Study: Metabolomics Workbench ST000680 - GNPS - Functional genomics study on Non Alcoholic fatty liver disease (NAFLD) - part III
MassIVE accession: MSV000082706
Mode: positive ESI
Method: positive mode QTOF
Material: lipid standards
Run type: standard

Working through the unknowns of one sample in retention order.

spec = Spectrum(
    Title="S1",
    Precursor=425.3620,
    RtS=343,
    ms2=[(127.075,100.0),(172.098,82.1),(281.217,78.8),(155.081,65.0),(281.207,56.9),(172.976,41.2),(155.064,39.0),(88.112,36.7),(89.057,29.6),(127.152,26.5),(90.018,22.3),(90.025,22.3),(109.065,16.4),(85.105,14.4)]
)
[M+H]+ of C26H48O4; a weak lead is DINCH, CC(C)CCCCCCOC(=O)C1CCCCC1C(=O)OCCCCCCC(C)C or something close to it.

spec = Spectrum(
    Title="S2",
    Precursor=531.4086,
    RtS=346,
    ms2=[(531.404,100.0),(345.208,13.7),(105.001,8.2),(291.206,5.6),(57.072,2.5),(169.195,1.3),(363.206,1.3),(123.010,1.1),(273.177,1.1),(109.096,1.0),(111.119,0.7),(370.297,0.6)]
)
Ion formula probably C30H59O5S+. The call may need more than this one scan. (p = 0.63).
Structure candidates for C30H58O5S [M+H]+, most likely first: Didodecyl 3,3'-sulphinylbispropionate, CCCCCCCCCCCCOC(=O)CC[S+]([O-])CCC(=O)OCCCCCCCCCCCC, p=8%; CCCCCCCCCCCCOC(=O)CCSCCC(=O)OCCCCCCC(O)CCCCC, p=6%; CCCCCCCCCCCCOC(=O)CCSCCC(=O)OCCCCCCCCCCCCO (in silico), p=6%; not listed, p=80%

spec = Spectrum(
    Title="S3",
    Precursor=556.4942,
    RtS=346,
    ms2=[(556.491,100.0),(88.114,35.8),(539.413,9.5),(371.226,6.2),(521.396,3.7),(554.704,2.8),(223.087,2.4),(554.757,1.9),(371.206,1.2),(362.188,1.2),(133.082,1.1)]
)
Ion formula probably C33H66NO5+. The call may need more than this one scan.

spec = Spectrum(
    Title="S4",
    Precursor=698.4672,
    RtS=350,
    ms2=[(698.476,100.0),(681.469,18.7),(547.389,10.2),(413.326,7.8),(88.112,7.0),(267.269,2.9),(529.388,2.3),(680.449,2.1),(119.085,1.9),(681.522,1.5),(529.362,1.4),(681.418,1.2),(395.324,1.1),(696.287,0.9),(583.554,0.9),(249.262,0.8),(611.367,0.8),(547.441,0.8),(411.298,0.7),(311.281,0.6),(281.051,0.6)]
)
By mass alone: 119.085 C9H11+, 88.112 C5H14N+. No formula scored well. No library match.

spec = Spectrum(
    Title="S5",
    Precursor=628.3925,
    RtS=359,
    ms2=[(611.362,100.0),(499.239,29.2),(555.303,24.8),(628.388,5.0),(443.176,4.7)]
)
Candidate ion formulas, none certain: C39H51FN3O3+ (score 0.09, explains 95%). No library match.

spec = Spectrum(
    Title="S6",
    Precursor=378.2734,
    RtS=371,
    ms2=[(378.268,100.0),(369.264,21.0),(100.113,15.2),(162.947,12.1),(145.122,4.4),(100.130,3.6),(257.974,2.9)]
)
By mass alone: 145.122 C8H17O2+, 100.113 C6H14N+. No formula scored well. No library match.

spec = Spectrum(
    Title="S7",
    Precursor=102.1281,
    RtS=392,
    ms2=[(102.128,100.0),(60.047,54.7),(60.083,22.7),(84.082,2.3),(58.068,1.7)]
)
Ion formula probably C6H16N+.

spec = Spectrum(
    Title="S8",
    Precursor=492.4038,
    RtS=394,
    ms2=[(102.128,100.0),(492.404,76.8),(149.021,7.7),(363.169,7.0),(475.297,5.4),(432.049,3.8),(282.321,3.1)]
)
By mass alone: 102.128 C6H16N+. Candidate ion formulas, none certain: C30H54NO4+ (score 0.34, explains 40%). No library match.

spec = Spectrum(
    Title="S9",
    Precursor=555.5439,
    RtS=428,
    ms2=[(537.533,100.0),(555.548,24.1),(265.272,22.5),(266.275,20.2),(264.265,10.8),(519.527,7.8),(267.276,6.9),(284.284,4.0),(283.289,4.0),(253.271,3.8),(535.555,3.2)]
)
Losses from the precursor: H2O to 537.533. Candidate ion formulas, none certain: C34H71N2O3+ (score 0.54, explains 28%). The first would be C34H70N2O3 as [M+H]+. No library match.

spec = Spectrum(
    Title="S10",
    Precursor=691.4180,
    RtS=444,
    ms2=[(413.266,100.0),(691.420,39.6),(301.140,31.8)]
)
Ion formula probably C40H60NaO8+. (p = 0.65)

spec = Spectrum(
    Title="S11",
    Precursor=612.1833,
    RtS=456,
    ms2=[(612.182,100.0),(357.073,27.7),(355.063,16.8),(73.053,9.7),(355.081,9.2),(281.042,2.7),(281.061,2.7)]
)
Candidate ion formulas, none certain: C27H35NO13P+ (score 0.11, explains 100%); C32H31NNaO10+ (score 0.10, explains 100%). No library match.

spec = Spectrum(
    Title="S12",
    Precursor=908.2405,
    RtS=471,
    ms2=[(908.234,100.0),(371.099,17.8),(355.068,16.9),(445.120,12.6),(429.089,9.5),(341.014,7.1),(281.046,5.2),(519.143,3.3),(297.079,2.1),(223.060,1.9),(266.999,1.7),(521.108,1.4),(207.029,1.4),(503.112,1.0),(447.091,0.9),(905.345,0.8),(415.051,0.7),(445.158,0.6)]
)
Reads as siloxane background ion. (p = 0.95)

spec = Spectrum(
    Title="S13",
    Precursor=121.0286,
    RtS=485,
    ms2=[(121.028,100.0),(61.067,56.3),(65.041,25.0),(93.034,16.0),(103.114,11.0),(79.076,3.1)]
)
Losses from the precursor: CO to 93.034. Composition C7H5O2+; not identified further.

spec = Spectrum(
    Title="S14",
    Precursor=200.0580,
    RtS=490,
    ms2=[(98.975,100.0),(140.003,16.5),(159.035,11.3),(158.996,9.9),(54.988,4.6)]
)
Likely calcium adduct ion: CaC7H14NO3+. (p = 0.58)

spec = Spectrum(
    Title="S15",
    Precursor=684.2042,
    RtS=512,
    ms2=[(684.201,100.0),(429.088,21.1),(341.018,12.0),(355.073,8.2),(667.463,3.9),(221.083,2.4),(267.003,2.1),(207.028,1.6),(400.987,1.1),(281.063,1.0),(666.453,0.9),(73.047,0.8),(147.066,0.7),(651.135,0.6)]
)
Reads as siloxane background ion. (p = 0.95)
